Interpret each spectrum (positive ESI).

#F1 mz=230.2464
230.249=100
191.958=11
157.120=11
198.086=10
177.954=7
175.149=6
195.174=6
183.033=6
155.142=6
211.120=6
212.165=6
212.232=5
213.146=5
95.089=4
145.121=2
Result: Ion formula probably C14H32NO+. A better scan would help confirm this. Retention time: 4.9 min.

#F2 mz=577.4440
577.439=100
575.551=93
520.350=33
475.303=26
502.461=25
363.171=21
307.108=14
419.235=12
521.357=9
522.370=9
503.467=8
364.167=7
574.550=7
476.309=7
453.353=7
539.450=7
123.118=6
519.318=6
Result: Low-mass fragments fit 123.118 C9H15+. Retention time: 8.8 min.

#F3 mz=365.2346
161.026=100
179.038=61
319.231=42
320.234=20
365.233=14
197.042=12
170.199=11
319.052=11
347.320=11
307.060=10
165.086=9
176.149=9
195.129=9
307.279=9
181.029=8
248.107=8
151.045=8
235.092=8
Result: Formula candidates: C18H37O5S+ (44% of fragment height). Retention time: 6.6 min.

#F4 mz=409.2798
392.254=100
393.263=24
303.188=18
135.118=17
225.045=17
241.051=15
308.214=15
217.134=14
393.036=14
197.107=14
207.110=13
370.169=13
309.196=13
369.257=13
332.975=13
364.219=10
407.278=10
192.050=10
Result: Losses from the precursor: NH3 to 392.254, C2H7N to 364.219. Formula candidates: C21H37N4O4+ (46% of fragment height). If C21H37N4O4+: fragment formulas: 392.254 C21H34N3O4+, 309.196 C20H25N2O+, 308.214 C20H26N3+, 217.134 C13H17N2O+, 197.107 C13H13N2+. Retention time: 5.4 min.

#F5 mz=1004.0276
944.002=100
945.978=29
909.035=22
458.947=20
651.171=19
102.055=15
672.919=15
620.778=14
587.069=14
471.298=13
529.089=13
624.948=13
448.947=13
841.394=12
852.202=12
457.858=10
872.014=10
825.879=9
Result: Losses from the precursor: C2H4O2 to 944.002. Low-mass fragments fit 102.055 C4H8NO2+. Retention time: 4.0 min.

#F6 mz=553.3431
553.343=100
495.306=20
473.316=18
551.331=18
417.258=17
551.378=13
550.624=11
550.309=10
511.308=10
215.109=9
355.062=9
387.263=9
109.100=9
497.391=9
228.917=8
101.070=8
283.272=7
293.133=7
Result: Low-mass fragments fit 101.070 C4H9N2O+. Retention time: 8.2 min.

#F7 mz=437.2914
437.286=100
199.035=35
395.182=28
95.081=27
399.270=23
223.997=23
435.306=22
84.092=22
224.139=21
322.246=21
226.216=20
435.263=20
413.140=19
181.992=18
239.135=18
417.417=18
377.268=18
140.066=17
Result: Losses from the precursor: C2H4O2 to 377.268. Retention time: 6.7 min.

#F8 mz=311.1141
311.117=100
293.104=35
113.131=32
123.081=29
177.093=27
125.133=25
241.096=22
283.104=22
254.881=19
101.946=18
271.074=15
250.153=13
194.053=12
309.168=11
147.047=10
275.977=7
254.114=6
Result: Losses from the precursor: H2O to 293.104. Low-mass fragments fit 125.133 C9H17+. Retention time: 4.7 min.

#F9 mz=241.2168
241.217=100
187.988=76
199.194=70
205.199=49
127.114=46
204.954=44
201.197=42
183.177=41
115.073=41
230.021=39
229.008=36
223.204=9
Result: Ion formula probably C15H29O2+. Some main peaks are unassigned, so the spectrum may be mixed. Retention time: 6.7 min.

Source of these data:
Sample origin: Homo sapiens
Mass spectrometer: maXis
Preparation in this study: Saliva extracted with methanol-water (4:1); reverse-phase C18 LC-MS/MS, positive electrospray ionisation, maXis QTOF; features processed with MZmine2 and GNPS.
Run details: material: saliva; dentition stage: Mixed; extract: methanol-water (4:1); method: C18 reverse phase, ESI positive, maXis; clinical group: healthy, caries free
Project: Children Saliva
